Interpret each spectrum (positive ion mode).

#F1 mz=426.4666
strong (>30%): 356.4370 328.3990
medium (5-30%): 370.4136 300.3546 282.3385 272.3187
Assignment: Composition C28H60NO+; not identified further. This scan alone may not settle the call. RT 4202 s.

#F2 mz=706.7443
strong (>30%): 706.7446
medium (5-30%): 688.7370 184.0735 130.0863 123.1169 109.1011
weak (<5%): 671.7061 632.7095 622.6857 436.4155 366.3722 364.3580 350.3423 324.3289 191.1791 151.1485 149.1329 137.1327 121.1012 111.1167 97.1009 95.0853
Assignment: Mass differences fit H2O to 688.7370, H2O + NH3 to 671.7061. Small ions: 151.1485 C11H19+, 149.1329 C11H17+, 137.1327 C10H17+, 130.0863 C6H12NO2+, 123.1169 C9H15+, 121.1012 C9H13+, 111.1167 C8H15+, 109.1011 C8H13+, 97.1009 C7H13+, 95.0853 C7H11+. No confident formula. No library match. RT 4205 s.

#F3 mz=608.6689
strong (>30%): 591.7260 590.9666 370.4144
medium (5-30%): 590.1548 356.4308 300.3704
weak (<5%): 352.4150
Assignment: Ion formula probably C41H86NO+. This scan alone may not settle the call. RT 4207 s.

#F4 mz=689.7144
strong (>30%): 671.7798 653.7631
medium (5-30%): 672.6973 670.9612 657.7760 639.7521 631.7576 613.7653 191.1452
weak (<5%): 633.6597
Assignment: Likely inorganic or metal-containing ion. Estimated probability 0.65. RT 4215 s.

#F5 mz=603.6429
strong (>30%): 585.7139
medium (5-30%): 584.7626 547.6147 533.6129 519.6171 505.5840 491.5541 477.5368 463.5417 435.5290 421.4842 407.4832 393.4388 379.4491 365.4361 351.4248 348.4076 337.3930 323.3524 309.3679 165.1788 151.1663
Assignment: Ion formula probably C42H83O+. This scan alone may not settle the call. RT 4216 s.

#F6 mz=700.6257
strong (>30%): 143.0163 [C6H7O2S+] 115.0209 [C5H7OS+]
medium (5-30%): 682.7187 485.0313 467.8650 397.1490 293.0010 267.8408 263.1876 163.1120 [C11H15O+] 123.1172 [C9H15+] 109.1010 [C8H13+] 97.1006 [C7H13+]
Assignment: Ion formula probably C42H86NO4S+. Estimated probability 0.60. RT 4217 s.

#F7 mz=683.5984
strong (>30%): 143.0161 [C6H7O2S+] 115.0210 [C5H7OS+]
medium (5-30%): 552.6079 161.0267 [C6H9O3S+]
weak (<5%): 201.1275 [C14H17O+]
Assignment: C42H83O4S+; most likely C42H82O4S as [M+H]+. No structure assigned. Estimated probability 0.74. RT 4221 s.
Ranked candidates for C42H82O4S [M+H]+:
- octadecyl 3-(3-octadecoxy-3-oxopropyl)sulfanylpropanoate, CCCCCCCCCCCCCCCCCCOC(=O)CCSCCC(=O)OCCCCCCCCCCCCCCCCCC, p=0.45
- CC(C)CCCCCCCCCCCCCCCOC(=O)CCSCCC(=O)OCCCCCCCCCCCCCCCC(C)C, p=0.04
- other, p=0.51

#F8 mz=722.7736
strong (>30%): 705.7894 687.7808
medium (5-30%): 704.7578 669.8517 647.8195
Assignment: Ion formula probably C48H100NO2+. This scan alone may not settle the call. Much of the strong signal is not assigned to this ion. RT 4231 s.

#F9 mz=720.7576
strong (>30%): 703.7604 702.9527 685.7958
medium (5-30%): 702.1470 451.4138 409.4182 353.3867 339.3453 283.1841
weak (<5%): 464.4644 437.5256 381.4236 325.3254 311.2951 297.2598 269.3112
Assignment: Ion formula probably C48H98NO2+. This scan alone may not settle the call. RT 4232 s.

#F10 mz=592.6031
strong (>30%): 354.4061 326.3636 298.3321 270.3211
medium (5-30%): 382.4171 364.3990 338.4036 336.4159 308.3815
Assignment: Ion formula probably C39H78NO2+. This scan alone may not settle the call. Much of the strong signal is not assigned to this ion. RT 4236 s.

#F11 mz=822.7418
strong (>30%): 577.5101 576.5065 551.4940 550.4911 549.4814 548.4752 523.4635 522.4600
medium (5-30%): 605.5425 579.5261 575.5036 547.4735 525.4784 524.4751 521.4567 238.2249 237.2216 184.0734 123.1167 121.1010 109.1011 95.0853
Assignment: Small ions: 123.1167 C9H15+, 121.1010 C9H13+, 109.1011 C8H13+, 95.0853 C7H11+. No confident formula. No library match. RT 4237 s.

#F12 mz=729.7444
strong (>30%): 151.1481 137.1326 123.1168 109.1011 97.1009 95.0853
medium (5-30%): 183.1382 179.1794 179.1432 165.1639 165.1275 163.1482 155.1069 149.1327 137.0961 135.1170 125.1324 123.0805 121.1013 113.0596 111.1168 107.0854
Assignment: Tentative formulas, best first: C50H97O2+, score 0.80. Top candidate: [M+H]+ of C50H96O2. Assuming C50H97O2+: fragments: 183.1382 C11H19O2+, 179.1794 C13H23+, 179.1432 C12H19O+, 165.1639 C12H21+, 165.1275 C11H17O+, 163.1482 C12H19+, 155.1069 C9H15O2+, 151.1481 C11H19+, 149.1327 C11H17+, 137.1326 C10H17+, 137.0961 C9H13O+, 135.1170 C10H15+, 125.1324 C9H17+, 123.1168 C9H15+, 123.0805 C8H11O+, 121.1013 C9H13+, 113.0596 C6H9O2+, 111.1168 C8H15+, 109.1011 C8H13+, 107.0854 C8H11+, 97.1009 C7H13+, 95.0853 C7H11+. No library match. RT 4244 s.

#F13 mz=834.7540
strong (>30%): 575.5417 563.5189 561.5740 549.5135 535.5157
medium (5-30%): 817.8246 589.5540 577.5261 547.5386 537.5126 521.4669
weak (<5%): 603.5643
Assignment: Composition C52H100NO6+; not identified further. This scan alone may not settle the call. RT 4259 s.

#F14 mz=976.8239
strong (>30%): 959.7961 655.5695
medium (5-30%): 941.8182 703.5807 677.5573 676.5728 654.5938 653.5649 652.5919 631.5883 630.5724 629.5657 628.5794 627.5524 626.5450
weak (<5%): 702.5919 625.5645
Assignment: Ion formula probably C63H108NO6+. What was isolated is the M+2 isotope of that ion. Estimated probability 0.56. RT 4264 s.

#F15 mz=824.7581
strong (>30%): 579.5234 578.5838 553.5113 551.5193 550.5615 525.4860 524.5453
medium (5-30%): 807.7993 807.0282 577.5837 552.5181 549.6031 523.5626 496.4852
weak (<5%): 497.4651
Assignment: Ion formula probably C51H100NO6+. What was isolated is the M+2 isotope of that ion. RT 4278 s.

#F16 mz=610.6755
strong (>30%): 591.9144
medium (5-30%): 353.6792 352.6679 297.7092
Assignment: Likely inorganic or metal-containing ion. Estimated probability 0.65. RT 4291 s.

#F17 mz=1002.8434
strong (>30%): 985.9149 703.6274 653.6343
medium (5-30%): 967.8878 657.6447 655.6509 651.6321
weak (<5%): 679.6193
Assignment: Ion formula probably C65H112NO6+. RT 4295 s.

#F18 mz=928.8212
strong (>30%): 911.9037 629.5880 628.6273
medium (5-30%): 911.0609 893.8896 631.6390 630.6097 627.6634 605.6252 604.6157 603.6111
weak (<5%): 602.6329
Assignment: Ion formula probably C59H108NO6+. What was isolated is the M+2 isotope of that ion. RT 4300 s.

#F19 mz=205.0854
strong (>30%): 205.0850 [C12H13O3+ precursor] 121.1014 [C9H13+] 96.9297
Assignment: Ion formula probably C12H13O3+. This scan alone may not settle the call. Estimated probability 0.73. RT 4307 s.

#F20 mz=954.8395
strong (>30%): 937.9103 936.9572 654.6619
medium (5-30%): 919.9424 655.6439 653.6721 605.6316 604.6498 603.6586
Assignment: Ion formula probably C61H110NO6+. What was isolated is the M+2 isotope of that ion. RT 4309 s.

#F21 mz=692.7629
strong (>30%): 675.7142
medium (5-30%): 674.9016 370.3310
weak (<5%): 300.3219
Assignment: Likely inorganic or metal-containing ion. This scan alone may not settle the call. Estimated probability 0.78. RT 4315 s.

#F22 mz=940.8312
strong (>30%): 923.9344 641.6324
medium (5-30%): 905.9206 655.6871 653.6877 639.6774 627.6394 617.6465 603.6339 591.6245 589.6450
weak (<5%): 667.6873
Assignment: Composition C60H110NO6+; not identified further. This scan alone may not settle the call. RT 4324 s.

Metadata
Sample origin: Homo sapiens
Acquired on: LTQ Orbitrap Velos
Study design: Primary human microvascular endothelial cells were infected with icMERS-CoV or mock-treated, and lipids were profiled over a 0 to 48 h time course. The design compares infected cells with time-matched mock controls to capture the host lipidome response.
Sample: extract: MPLEx chloroform phase (lipids); time: 24 h; treatment: icMERS-CoV infection; method: lipidomics, positive mode, HSS T3 column, LTQ Orbitrap Velos; material: primary human microvascular endothelial cells
Project: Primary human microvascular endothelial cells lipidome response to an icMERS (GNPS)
